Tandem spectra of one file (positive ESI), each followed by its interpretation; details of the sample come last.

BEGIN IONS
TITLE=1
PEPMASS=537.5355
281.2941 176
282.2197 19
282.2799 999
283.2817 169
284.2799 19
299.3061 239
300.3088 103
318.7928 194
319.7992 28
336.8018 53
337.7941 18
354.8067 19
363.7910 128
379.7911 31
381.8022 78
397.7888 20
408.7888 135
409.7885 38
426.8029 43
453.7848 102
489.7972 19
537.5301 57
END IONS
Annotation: [M+H]+ of C34H68N2O2; a weak lead is N-[2-(hexadecanoylamino)ethyl]hexadecanamide, CCCCCCCCCCCCCCCC(=O)NCCNC(=O)CCCCCCCCCCCCCCC or something close to it. Likely class: Fatty Acyls. Eluted at 671 s.
Annotated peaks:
- 537.5301: precursor
- 299.3061: C18H39N2O+
- 282.2799: C18H36NO+
- 281.2941: C18H37N2+
Candidates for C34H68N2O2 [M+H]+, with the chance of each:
- N-[2-(hexadecanoylamino)ethyl]hexadecanamide, CCCCCCCCCCCCCCCC(=O)NCCNC(=O)CCCCCCCCCCCCCCC (65%)
- other (35%)

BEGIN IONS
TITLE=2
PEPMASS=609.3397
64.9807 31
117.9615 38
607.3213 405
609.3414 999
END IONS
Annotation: Ion formula probably C34H50NaO8+. This scan alone may not settle the call. Eluted at 667 s.

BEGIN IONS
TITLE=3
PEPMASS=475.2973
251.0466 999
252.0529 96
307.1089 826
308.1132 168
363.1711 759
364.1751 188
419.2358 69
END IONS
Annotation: Tentatively bis(2,4-ditert-butylphenyl) hydrogen phosphate, CC(C)(C)c1ccc(OP(=O)(O)Oc2ccc(C(C)(C)C)cc2C(C)(C)C)c(C(C)(C)C)c1 (C28H43O4P, [M+H]+). Likely class: Organic phosphoric acids and derivatives. Eluted at 462 s.
Annotated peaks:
- 419.2358: C24H36O4P+ (C4H8 lost)
- 363.1711: C20H28O4P+ (C8H16 lost)
- 307.1089: C16H20O4P+ (C12H24 lost)
Candidates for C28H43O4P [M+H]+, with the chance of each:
- bis(2,4-ditert-butylphenyl) hydrogen phosphate, CC(C)(C)c1ccc(OP(=O)(O)Oc2ccc(C(C)(C)C)cc2C(C)(C)C)c(C(C)(C)C)c1 (58%)
- other (42%)

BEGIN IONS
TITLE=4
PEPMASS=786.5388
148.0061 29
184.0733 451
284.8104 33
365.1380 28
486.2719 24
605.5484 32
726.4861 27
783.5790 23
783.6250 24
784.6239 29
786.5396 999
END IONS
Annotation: Ion formula probably C44H78NNaO7P+. This ion alone may not settle the call. Eluted at 559 s.
Annotated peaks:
- 786.5396: precursor
- 726.4861: C41H70NNaO6P+ (C3H8O lost)
- 486.2719: C26H42NNaO4P+

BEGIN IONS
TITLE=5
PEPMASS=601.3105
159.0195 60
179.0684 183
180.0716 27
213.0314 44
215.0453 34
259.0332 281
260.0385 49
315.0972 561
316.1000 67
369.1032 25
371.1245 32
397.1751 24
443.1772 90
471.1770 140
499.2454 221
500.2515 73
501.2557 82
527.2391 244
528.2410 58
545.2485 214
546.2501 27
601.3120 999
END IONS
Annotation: Likely formula C28H51O10P ([M+Na]+, ion C28H51NaO10P+). Eluted at 471 s.
Annotated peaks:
- 601.3120: precursor
- 545.2485: C24H43NaO10P+ (C4H8 lost)
- 527.2391: C24H41NaO9P+ (C4H10O lost)
- 501.2557: C23H43NaO8P+ (C5H8O2 lost)
- 471.1770: C20H33NaO9P+ (C8H18O lost)
- 443.1772: C19H33NaO8P+ (C9H18O2 lost)
- 397.1751: C18H31NaO6P+
- 371.1245: C15H25NaO7P+
- 179.0684: C8H12NaO3+

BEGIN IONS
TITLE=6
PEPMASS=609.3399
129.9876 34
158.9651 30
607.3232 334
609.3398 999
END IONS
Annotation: Ion formula probably C34H50NaO8+. This scan alone may not settle the call. Eluted at 674 s.

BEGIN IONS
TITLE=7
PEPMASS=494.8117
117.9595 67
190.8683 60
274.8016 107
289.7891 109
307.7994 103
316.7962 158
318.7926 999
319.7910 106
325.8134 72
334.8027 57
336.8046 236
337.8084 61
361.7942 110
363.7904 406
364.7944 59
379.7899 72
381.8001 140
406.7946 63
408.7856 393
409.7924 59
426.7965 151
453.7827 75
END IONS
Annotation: Likely inorganic or metal-containing ion. Eluted at 658 s.

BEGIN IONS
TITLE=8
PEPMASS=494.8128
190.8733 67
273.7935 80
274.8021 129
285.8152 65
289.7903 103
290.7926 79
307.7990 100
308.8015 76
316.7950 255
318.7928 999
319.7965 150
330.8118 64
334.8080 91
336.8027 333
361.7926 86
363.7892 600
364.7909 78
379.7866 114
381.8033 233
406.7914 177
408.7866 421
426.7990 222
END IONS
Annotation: Likely inorganic or metal-containing ion. Eluted at 626 s.

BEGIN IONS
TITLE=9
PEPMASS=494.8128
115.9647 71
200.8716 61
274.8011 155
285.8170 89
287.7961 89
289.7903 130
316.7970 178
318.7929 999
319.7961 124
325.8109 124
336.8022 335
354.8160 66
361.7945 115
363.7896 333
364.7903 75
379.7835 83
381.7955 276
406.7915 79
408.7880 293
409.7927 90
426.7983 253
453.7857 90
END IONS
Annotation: Likely inorganic or metal-containing ion. Eluted at 596 s.

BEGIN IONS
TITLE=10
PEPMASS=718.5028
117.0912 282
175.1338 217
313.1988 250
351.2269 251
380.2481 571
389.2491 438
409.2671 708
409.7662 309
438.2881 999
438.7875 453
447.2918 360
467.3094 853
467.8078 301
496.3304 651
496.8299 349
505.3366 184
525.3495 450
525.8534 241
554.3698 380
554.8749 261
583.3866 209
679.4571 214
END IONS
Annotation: Tentative formulas, best first: C38H73NO9P+ (score 0.13, explains 73%). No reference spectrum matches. Eluted at 552 s.

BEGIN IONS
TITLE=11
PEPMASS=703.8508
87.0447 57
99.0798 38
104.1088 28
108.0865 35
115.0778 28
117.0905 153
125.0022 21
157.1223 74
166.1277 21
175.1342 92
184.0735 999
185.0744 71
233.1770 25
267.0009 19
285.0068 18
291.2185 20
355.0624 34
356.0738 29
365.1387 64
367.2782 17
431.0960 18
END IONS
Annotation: Likely siloxane background ion. This scan alone may not settle the call. Eluted at 559 s.

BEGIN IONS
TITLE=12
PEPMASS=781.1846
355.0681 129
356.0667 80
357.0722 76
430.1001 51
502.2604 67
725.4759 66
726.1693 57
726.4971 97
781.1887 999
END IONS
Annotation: Likely siloxane background ion. This scan alone may not settle the call. Eluted at 587 s.

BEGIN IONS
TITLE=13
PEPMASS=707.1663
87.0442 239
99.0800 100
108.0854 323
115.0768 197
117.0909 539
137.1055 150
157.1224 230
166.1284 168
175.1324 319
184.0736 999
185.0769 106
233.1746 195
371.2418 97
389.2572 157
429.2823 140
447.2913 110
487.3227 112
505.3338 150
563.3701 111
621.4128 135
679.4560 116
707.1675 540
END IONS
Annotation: Likely siloxane background ion. This scan alone may not settle the call. Eluted at 561 s.

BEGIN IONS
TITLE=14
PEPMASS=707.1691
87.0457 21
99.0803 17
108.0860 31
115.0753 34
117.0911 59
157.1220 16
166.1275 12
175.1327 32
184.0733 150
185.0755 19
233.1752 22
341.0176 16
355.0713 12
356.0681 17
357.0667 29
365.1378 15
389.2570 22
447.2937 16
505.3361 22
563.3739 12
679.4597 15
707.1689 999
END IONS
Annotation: Likely siloxane background ion. This scan alone may not settle the call. Eluted at 555 s.

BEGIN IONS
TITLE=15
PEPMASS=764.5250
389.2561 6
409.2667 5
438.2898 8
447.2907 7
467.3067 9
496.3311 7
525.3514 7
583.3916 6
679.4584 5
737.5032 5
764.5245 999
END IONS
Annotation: Ion formula probably C43H75NO8P+. This scan alone may not settle the call. Eluted at 657 s.
Annotated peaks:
- 764.5245: precursor
- 525.3514: C26H54O8P+

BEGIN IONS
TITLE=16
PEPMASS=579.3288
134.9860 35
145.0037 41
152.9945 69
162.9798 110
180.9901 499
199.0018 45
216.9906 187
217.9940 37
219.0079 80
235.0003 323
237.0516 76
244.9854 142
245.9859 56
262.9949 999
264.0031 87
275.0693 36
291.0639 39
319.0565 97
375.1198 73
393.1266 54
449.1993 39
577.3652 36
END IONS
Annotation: Ion formula probably C28H52O10P+. Eluted at 472 s.
Annotated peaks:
- 244.9854: C8H6O7P+
- 237.0516: C8H14O6P+
- 216.9906: C7H6O6P+
- 180.9901: C4H6O6P+
- 162.9798: C4H4O5P+
- 152.9945: C3H6O5P+
- 145.0037: C5H6O3P+

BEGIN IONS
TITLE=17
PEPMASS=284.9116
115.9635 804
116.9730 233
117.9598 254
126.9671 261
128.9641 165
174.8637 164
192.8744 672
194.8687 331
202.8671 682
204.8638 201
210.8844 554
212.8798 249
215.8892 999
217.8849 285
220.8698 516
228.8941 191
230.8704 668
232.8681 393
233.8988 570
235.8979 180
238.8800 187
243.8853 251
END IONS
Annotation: Likely inorganic or metal-containing ion. Eluted at 639 s.

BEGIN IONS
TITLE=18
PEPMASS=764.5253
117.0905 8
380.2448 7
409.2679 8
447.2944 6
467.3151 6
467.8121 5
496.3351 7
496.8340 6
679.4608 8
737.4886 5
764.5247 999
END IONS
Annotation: Ion formula probably C43H75NO8P+. Eluted at 655 s.
Annotated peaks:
- 764.5247: precursor
- 496.3351: C24H51NO7P+
- 380.2448: C21H34NO5+
- 117.0905: C6H13O2+

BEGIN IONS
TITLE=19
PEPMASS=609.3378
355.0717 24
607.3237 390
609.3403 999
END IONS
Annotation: Ion formula probably C34H50NaO8+. This scan alone may not settle the call. Eluted at 600 s.

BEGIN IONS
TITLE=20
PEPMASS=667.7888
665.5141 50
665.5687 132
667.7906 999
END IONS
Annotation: Likely inorganic or metal-containing ion. This scan alone may not settle the call. Eluted at 664 s.

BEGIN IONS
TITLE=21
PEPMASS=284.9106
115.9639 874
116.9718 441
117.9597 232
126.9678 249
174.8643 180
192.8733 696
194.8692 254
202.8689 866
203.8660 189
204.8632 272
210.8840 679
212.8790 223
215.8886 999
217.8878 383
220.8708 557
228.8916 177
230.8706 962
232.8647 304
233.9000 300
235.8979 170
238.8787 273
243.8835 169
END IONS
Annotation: Likely inorganic or metal-containing ion. Eluted at 607 s.

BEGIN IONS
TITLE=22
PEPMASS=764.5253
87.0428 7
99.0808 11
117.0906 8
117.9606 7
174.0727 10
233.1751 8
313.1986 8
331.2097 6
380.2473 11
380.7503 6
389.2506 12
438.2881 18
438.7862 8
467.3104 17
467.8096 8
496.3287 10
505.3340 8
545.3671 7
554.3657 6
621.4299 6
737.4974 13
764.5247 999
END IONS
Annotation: Ion formula probably C43H75NO8P+. This scan alone may not settle the call. Eluted at 640 s.
Annotated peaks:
- 764.5247: precursor
- 545.3671: C29H54O7P+
- 505.3340: C26H50O7P+
- 467.3104: C23H48O7P+
- 233.1751: C12H25O4+
- 117.0906: C6H13O2+
- 99.0808: C6H11O+
- 87.0428: C4H7O2+

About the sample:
Organism or sample type: Homo sapiens
MS platform: maXis
Sample metadata: method: C18 RP-UHPLC, positive, Bruker maXis Impact; clinical group: pregnant; material: rectal swab; treatment: after probiotic supplement
Project: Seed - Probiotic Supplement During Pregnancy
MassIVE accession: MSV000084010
